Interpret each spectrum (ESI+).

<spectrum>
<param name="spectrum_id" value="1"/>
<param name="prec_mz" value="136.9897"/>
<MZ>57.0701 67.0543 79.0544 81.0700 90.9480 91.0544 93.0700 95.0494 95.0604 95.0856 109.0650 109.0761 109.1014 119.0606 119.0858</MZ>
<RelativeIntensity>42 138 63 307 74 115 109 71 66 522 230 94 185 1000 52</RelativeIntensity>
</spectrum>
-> No formula scored well. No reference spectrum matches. RT 219 s.

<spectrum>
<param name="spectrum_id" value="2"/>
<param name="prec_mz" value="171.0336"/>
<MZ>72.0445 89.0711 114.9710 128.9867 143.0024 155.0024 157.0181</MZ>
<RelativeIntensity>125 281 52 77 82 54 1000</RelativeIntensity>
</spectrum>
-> Likely calcium adduct ion: CaC7H10NNa+. RT 214 s.

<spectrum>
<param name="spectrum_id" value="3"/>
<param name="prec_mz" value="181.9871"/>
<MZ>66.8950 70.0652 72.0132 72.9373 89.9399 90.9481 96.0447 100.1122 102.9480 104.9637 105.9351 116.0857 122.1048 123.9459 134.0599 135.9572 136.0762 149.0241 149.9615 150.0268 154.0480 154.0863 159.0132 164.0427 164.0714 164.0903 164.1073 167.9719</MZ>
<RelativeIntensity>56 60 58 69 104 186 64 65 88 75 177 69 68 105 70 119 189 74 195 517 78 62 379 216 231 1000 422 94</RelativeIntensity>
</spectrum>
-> Likely iron adduct ion: FeC3H10O5+. A better scan would help confirm this. RT 218 s.

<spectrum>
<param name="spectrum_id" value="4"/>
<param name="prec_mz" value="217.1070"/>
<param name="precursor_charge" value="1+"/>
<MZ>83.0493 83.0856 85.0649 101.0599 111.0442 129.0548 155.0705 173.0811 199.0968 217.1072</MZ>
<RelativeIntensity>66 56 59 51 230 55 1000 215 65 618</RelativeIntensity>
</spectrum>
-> Tentatively Lactone G (AA-DEG), O=C1CCCCC(=O)OCCOCCO1 or a related isomer (C10H16O5, [M+H]+). RT 216 s.
Candidates for C10H16O5 [M+H]+, with the chance of each: Lactone G (AA-DEG), O=C1CCCCC(=O)OCCOCCO1, p=0.46; something else, p=0.54
Peak assignments: 83.0493: C5H7O+ loss of C5H10O4; 83.0856: C6H11+ loss of C4H6O5; 85.0649: C5H9O+ loss of C5H8O4; 101.0599: C5H9O2+ loss of C5H8O3; 111.0442: C6H7O2+ loss of C4H10O3; 129.0548: C6H9O3+ loss of C4H8O2; 155.0705: C8H11O3+ loss of C2H6O2; 173.0811: C8H13O4+ loss of C2H4O; 199.0968: C10H15O4+ loss of H2O; 217.1072: C10H17O5+ precursor

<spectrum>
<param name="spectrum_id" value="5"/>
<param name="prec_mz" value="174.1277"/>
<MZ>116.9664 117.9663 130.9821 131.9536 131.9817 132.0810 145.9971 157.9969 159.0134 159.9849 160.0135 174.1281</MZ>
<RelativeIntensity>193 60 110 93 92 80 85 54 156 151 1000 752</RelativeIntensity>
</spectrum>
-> Best ion formula, uncertain: C12H16N+. This ion alone may not settle the call. Some main peaks are unassigned, so the spectrum may be mixed. RT 213 s.

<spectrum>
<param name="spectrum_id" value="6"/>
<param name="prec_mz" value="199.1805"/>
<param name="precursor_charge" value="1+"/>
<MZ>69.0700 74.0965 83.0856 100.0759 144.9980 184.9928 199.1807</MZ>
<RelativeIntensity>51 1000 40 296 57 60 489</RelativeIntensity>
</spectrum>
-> Tentatively 3-cyclohexyl-1,1-diethylurea, CCN(CC)C(=O)NC1CCCCC1 or a related isomer (C11H22N2O, [M+H]+). Class: Organic carbonic acids and derivatives. RT 219 s.
Candidates for C11H22N2O [M+H]+, with the chance of each: 3-cyclohexyl-1,1-diethylurea, CCN(CC)C(=O)NC1CCCCC1, p=0.28; something else, p=0.72
Peak assignments: 69.0700: C5H9+ loss of C6H14N2O; 74.0965: C4H12N+ loss of C7H11NO; 83.0856: C6H11+ loss of C5H12N2O; 100.0759: C5H10NO+ loss of C6H13N; 199.1807: C11H23N2O+ precursor

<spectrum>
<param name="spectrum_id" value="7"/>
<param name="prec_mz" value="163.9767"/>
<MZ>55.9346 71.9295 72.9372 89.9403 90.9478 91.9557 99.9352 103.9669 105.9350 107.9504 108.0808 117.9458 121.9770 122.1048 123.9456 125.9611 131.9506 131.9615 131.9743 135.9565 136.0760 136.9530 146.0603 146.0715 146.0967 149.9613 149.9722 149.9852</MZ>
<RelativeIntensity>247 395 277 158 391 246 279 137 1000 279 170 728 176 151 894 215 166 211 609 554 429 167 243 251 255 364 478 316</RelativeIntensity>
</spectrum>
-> Reads as inorganic or metal-containing ion. RT 211 s.

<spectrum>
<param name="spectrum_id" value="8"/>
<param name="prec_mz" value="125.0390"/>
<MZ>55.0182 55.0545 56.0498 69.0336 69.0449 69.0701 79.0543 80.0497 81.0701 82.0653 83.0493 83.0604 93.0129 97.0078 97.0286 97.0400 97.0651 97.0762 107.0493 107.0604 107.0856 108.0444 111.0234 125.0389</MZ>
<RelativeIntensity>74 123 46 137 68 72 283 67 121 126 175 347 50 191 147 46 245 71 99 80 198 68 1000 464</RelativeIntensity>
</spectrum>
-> Losses from the precursor: C2H4 to 97.0078. No formula scored well. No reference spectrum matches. RT 224 s.

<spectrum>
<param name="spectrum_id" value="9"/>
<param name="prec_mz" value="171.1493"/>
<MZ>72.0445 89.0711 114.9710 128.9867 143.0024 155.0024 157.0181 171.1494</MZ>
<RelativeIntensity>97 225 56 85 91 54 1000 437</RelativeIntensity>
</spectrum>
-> Best ion formula, uncertain: C9H19N2O+. Some main peaks are unassigned, so the spectrum may be mixed. RT 216 s.

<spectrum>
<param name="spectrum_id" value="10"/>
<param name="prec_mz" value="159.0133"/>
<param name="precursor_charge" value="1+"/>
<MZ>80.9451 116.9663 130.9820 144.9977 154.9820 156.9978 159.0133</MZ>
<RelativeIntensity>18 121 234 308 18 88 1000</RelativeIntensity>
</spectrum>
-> Reads as inorganic or metal-containing ion. A better scan would help confirm this. RT 212 s.

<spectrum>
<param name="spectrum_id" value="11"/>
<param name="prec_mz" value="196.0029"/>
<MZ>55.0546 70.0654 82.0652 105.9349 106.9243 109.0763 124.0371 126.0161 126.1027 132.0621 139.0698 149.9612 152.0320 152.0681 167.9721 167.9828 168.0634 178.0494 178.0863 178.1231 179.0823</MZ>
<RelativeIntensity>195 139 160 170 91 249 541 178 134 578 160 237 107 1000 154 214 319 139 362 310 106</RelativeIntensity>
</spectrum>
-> Likely iron adduct ion: FeC4H12O5+. A better scan would help confirm this. RT 222 s.

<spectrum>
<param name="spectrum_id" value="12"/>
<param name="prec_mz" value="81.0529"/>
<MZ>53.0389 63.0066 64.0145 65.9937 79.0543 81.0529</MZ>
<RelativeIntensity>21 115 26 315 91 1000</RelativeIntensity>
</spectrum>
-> Best ion formula, uncertain: C5H6N+. What was isolated is the M+1 isotope of that ion. RT 216 s.

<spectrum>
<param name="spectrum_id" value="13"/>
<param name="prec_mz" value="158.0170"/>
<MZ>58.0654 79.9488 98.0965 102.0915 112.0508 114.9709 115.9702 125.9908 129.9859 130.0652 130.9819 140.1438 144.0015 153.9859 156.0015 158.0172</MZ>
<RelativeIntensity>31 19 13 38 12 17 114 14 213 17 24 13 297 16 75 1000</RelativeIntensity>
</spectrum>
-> Reads as metal adduct ion. RT 215 s.

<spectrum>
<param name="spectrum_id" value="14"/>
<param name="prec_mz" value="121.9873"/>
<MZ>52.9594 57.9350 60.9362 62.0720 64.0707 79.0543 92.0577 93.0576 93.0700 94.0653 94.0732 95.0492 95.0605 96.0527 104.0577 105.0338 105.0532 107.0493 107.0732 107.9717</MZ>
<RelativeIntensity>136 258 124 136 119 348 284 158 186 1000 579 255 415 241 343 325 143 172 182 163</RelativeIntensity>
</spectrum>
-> No formula scored well. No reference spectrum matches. RT 218 s.

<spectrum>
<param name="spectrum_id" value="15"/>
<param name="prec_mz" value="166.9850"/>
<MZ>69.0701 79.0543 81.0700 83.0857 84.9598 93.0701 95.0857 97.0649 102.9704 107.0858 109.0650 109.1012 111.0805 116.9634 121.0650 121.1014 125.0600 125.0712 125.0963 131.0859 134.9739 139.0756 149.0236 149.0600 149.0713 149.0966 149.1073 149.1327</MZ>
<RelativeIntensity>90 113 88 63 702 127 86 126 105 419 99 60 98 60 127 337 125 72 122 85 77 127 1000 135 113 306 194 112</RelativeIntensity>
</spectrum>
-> No formula scored well. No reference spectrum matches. RT 217 s.

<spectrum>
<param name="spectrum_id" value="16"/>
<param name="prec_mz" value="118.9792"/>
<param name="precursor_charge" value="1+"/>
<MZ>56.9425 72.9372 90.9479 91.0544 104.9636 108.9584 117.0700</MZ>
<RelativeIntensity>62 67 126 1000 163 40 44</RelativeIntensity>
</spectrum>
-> Losses from the precursor: C2H4 to 90.9479. No formula scored well. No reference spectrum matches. RT 210 s.

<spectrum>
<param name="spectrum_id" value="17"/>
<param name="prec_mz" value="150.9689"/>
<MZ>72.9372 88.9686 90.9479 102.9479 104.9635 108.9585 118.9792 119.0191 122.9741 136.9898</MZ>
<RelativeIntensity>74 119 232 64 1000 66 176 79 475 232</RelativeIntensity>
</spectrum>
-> Reads as inorganic or metal-containing ion. RT 217 s.

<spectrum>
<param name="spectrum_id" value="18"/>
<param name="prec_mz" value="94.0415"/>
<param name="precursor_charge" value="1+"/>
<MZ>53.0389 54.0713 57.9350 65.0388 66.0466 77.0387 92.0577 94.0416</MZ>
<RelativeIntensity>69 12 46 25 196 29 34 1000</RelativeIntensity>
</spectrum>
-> Losses from the precursor: CO to 66.0466. Small ions: 77.0387 C6H5+, 65.0388 C5H5+, 53.0389 C4H5+. No formula scored well. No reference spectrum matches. RT 212 s.

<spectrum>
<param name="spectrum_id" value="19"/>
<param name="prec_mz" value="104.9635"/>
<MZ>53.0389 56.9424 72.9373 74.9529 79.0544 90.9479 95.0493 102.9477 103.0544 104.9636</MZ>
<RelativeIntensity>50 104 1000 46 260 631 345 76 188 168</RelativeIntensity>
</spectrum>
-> Likely iron adduct ion: FeCH5O2+. RT 215 s.

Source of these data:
Mass spectrometer: Q Exactive HF
Material: river surface water
Extract: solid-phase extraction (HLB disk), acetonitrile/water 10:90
Method: LC-HRMS Q Exactive HF, positive mode
Setting: river, Luxembourg monitoring
Dataset: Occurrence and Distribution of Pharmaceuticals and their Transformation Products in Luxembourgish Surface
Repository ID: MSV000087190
